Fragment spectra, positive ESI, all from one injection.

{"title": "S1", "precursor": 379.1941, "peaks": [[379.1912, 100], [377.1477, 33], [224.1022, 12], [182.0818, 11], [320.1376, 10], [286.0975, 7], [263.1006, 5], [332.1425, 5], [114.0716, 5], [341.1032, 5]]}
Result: No formula scored well. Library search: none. Eluted at 146 s.

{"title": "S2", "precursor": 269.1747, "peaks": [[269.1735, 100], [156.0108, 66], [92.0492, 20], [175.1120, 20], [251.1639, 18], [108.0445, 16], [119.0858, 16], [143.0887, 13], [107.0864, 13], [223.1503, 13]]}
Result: Tentative composition C15H25O4+. Eluted at 147 s.

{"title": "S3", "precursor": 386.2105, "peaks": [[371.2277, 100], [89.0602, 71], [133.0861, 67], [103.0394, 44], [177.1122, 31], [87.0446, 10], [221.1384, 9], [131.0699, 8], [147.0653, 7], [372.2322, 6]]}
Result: Probably not a sample metabolite as such: magnesium adduct ion, MgC13H34N2O9+. Eluted at 150 s.

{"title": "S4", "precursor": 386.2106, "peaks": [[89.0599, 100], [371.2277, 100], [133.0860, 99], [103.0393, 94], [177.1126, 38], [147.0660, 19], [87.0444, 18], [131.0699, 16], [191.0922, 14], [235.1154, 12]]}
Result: Probably not a sample metabolite as such: magnesium adduct ion, MgC13H34N2O9+. Eluted at 151 s.

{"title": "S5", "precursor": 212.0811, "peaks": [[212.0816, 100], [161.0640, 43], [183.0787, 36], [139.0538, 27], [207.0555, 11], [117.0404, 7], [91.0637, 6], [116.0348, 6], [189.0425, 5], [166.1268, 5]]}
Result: Tentative composition C12H10N3O+. A better scan would help confirm this. Eluted at 152 s.

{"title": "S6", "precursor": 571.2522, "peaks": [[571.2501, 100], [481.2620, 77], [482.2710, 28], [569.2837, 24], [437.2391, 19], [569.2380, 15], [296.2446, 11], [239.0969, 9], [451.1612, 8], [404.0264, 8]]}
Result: Tentative composition C29H40NaO10+. Eluted at 154 s.

{"title": "S7", "precursor": 432.2808, "peaks": [[415.2542, 100, "C18H39O10+ loss of NH3"], [133.0863, 35], [432.2812, 35, "C18H42NO10+ (precursor)"], [89.0602, 35, "C4H9O2+ from *CCOCCO"], [416.2576, 17], [177.1125, 16, "C8H17O4+ from *CCOCCOCCOCCO"], [221.1380, 6, "C10H21O5+ from *CCOCCOCCOCCOCCO"], [227.1041, 4], [417.2588, 3], [371.2274, 3]]}
Result: [M+NH4]+ of C18H38O10, probably Nonaethylene glycol, OCCOCCOCCOCCOCCOCCOCCOCCOCCO. Class: Organooxygen compounds. Eluted at 155 s.
Possible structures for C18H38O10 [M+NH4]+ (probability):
0.87 Nonaethylene glycol, OCCOCCOCCOCCOCCOCCOCCOCCOCCO
0.13 other

{"title": "S8", "precursor": 432.2808, "peaks": [[415.2539, 100, "C18H39O10+ loss of NH3"], [432.2804, 40, "C18H42NO10+ (precursor)"], [89.0601, 35, "C4H9O2+ from *CCOCCO"], [133.0863, 34], [227.1046, 19], [416.2577, 18], [177.1120, 17, "C8H17O4+ from *CCOCCOCCOCCO"], [221.1381, 6, "C10H21O5+ from *CCOCCOCCOCCOCCO"], [417.2596, 3], [371.2282, 3]]}
Result: [M+NH4]+ of C18H38O10, probably Nonaethylene glycol, OCCOCCOCCOCCOCCOCCOCCOCCOCCO. Class: Organooxygen compounds. Eluted at 156 s.
Possible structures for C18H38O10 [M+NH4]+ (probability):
0.87 Nonaethylene glycol, OCCOCCOCCOCCOCCOCCOCCOCCOCCO
0.13 other

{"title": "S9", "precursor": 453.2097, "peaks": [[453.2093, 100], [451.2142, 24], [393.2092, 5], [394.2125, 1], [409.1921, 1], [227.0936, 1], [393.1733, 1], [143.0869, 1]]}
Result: Composition C18H38KO10+; not identified further. This ion alone may not settle the call. Eluted at 156 s.

{"title": "S10", "precursor": 432.2807, "peaks": [[415.2538, 100, "C18H39O10+ loss of NH3"], [432.2803, 40, "C18H42NO10+ (precursor)"], [133.0860, 38], [89.0603, 35, "C4H9O2+ from *CCOCCO"], [177.1123, 18, "C8H17O4+ from *CCOCCOCCOCCO"], [416.2570, 18], [227.1039, 12], [221.1386, 5, "C10H21O5+ from *CCOCCOCCOCCOCCO"], [371.2269, 3]]}
Result: [M+NH4]+ of C18H38O10, probably Nonaethylene glycol, OCCOCCOCCOCCOCCOCCOCCOCCOCCO. Class: Organooxygen compounds. Eluted at 157 s.
Possible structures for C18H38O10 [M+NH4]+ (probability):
0.87 Nonaethylene glycol, OCCOCCOCCOCCOCCOCCOCCOCCOCCO
0.13 other

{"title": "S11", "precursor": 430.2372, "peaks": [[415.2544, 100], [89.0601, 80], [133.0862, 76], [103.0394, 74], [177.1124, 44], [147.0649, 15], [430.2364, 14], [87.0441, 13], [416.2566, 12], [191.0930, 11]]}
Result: Fragments with one fitting formula: 103.0394 C4H7O3+, 89.0601 C4H9O2+, 87.0441 C4H7O2+. No formula scored well. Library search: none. Eluted at 158 s.

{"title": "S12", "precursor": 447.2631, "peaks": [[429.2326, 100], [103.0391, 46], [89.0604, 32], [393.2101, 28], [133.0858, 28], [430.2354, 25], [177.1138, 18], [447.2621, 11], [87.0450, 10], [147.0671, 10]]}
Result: Fragments with one fitting formula: 103.0391 C4H7O3+, 89.0604 C4H9O2+, 87.0450 C4H7O2+. Candidate ion formulas, none certain: C20H39N4O5S+, score 0.41. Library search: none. Eluted at 158 s.

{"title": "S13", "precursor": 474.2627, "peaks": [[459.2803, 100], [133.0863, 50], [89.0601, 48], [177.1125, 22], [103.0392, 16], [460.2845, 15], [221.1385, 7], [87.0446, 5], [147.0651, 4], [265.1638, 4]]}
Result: Fragments with one fitting formula: 103.0392 C4H7O3+, 89.0601 C4H9O2+, 87.0446 C4H7O2+. No formula scored well. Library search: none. Eluted at 163 s.

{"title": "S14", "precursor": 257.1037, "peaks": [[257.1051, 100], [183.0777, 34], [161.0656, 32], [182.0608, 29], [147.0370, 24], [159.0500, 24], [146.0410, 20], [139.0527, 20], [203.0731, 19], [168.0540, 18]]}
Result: Mass differences fit 3 H2O to 203.0731. No formula scored well. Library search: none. Eluted at 164 s.

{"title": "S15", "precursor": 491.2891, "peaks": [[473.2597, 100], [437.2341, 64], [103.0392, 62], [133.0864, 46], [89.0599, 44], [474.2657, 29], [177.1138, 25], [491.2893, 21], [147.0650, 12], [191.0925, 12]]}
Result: Tentative composition C28H44O5P+. This spectrum alone may not be enough to confirm it. Eluted at 165 s.

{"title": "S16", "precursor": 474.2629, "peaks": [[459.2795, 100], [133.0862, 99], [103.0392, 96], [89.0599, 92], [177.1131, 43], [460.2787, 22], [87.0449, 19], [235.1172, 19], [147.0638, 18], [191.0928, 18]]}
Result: Fragments with one fitting formula: 103.0392 C4H7O3+, 89.0599 C4H9O2+, 87.0449 C4H7O2+. No formula scored well. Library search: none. Eluted at 165 s.

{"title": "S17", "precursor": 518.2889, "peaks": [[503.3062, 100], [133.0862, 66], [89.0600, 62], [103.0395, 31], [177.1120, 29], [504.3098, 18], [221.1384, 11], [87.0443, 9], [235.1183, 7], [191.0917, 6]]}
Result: Fragments with one fitting formula: 103.0395 C4H7O3+, 89.0600 C4H9O2+, 87.0443 C4H7O2+. No formula scored well. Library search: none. Eluted at 170 s.

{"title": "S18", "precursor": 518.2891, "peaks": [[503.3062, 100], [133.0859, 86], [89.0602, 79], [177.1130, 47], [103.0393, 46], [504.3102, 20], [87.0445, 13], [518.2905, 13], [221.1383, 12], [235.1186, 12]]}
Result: Fragments with one fitting formula: 103.0393 C4H7O3+, 89.0602 C4H9O2+, 87.0445 C4H7O2+. No formula scored well. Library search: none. Eluted at 170 s.

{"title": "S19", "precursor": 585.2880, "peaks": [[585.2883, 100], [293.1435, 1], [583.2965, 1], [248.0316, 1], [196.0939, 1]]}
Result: Tentative composition C24H50KO13+. A better scan would help confirm this. Eluted at 173 s.

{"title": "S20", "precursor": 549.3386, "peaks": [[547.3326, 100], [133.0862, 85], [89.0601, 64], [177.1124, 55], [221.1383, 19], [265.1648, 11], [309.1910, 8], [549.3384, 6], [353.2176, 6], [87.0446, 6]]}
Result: Fragments with one fitting formula: 89.0601 C4H9O2+, 87.0446 C4H7O2+. No formula scored well. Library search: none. Eluted at 173 s.

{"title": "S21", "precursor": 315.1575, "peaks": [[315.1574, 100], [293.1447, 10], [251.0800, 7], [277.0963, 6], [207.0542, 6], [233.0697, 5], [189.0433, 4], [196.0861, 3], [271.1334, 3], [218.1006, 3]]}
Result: Tentative composition C19H23O4+. A better scan would help confirm this. Eluted at 177 s.

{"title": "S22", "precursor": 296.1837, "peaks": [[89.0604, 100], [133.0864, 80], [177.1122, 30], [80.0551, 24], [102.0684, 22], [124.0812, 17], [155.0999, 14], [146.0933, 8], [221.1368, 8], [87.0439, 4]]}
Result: Fragments with one fitting formula: 89.0604 C4H9O2+. Candidate ion formulas, none certain: C16H26NO4+, score 0.21. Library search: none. Eluted at 177 s.

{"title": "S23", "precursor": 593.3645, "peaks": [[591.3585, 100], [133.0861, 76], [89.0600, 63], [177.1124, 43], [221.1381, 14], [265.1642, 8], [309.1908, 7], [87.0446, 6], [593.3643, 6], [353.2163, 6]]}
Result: Fragments with one fitting formula: 89.0600 C4H9O2+, 87.0446 C4H7O2+. No formula scored well. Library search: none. Eluted at 178 s.

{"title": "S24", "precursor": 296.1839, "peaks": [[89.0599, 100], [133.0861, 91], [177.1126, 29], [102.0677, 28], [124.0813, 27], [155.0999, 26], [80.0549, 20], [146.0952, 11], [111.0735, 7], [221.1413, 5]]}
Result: Fragments with one fitting formula: 89.0599 C4H9O2+. Candidate ion formulas, none certain: C16H26NO4+, score 0.12. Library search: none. Eluted at 179 s.

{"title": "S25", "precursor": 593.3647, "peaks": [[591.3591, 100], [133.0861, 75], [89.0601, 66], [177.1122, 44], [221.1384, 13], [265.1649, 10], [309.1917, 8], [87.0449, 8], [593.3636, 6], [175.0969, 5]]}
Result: Fragments with one fitting formula: 89.0601 C4H9O2+, 87.0449 C4H7O2+. No formula scored well. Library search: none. Eluted at 179 s.

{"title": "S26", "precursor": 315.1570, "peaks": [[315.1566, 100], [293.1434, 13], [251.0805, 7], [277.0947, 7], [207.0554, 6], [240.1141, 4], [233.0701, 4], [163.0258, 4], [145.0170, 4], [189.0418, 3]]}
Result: No formula scored well. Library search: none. Eluted at 180 s.

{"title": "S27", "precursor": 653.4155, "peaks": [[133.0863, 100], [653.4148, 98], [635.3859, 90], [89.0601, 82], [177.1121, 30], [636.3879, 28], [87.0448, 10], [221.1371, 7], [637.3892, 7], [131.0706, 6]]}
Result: Fragments with one fitting formula: 89.0601 C4H9O2+, 87.0448 C4H7O2+. Candidate ion formulas, none certain: C30H61N4O9S+, score 0.12. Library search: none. Eluted at 181 s.

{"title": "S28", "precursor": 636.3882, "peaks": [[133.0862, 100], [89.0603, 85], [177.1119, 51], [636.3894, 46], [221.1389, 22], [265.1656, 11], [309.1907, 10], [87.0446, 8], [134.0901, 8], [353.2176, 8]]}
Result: Fragments with one fitting formula: 89.0603 C4H9O2+, 87.0446 C4H7O2+. No formula scored well. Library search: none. Eluted at 181 s.

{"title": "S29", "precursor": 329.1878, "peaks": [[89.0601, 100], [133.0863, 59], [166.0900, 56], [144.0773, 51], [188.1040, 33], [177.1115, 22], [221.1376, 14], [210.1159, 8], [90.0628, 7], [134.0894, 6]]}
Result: Fragments with one fitting formula: 89.0601 C4H9O2+. Candidate ion formulas, none certain: C17H30O4P+, score 0.12. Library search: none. Eluted at 181 s.

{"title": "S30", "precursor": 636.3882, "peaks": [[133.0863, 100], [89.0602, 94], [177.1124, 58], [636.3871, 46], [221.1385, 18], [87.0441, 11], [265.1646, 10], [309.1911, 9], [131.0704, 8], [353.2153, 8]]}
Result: Fragments with one fitting formula: 89.0602 C4H9O2+, 87.0441 C4H7O2+. No formula scored well. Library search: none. Eluted at 182 s.

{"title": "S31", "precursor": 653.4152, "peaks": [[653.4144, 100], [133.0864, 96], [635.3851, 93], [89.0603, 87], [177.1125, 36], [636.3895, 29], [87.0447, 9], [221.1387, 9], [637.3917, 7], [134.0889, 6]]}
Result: Fragments with one fitting formula: 89.0603 C4H9O2+, 87.0447 C4H7O2+. Candidate ion formulas, none certain: C30H61N4O9S+, score 0.12. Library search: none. Eluted at 182 s.

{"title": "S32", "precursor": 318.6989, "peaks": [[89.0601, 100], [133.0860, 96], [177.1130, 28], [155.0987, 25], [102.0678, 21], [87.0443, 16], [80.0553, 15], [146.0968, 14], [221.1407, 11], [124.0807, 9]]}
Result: Fragments with one fitting formula: 89.0601 C4H9O2+, 87.0443 C4H7O2+. No formula scored well. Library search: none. Eluted at 184 s.

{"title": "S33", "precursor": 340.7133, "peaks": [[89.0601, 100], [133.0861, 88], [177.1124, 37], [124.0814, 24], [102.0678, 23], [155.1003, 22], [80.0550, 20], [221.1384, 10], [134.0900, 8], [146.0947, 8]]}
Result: Fragments with one fitting formula: 89.0601 C4H9O2+. No formula scored well. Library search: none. Eluted at 185 s.

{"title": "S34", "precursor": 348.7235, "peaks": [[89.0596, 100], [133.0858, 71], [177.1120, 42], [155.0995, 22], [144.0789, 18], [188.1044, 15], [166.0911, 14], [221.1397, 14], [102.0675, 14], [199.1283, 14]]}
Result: Fragments with one fitting formula: 89.0596 C4H9O2+. No formula scored well. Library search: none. Eluted at 185 s.

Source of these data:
Species: Homo sapiens
Acquired on: maXis impact HD
Sample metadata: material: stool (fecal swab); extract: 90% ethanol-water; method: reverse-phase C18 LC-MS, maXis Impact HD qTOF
Dataset: American Gut Phase 1 - Metabolomics
